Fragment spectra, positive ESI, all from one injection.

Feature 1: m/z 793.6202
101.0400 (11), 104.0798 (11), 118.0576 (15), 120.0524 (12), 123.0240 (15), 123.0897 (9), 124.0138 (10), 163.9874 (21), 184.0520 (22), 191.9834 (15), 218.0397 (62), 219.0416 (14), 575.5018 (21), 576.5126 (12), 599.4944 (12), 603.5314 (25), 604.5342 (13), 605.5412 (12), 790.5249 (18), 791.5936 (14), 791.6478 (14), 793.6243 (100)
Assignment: Formula: undetermined. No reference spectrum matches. RT 457 s.

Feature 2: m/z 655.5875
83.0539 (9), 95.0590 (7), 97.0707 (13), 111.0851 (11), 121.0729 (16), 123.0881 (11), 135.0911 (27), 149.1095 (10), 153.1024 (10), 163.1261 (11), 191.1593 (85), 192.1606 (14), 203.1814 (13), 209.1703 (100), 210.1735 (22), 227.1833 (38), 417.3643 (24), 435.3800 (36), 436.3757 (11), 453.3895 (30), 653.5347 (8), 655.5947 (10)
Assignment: Low-mass fragments fit 153.1024 C8H13N2O+, 135.0911 C8H11N2+. Formula: undetermined. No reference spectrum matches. RT 471 s.

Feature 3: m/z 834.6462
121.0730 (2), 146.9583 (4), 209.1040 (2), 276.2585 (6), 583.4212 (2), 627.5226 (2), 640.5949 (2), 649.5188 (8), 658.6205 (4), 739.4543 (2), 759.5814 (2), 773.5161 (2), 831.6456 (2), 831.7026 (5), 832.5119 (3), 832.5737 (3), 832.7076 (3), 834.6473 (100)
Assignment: Tentative composition C47H89NNaO9+. This ion alone may not settle the call. RT 527 s.

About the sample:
Organism or sample type: Bolbitius titubans
Instrument: impact HD
Study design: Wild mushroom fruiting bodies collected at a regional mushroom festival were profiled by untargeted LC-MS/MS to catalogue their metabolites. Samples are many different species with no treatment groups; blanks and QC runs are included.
Material: mushroom fruiting body tissue
Setting: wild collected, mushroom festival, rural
Extract: methanol
Title: Mount Pisgah Mushrooms 2019 Samples
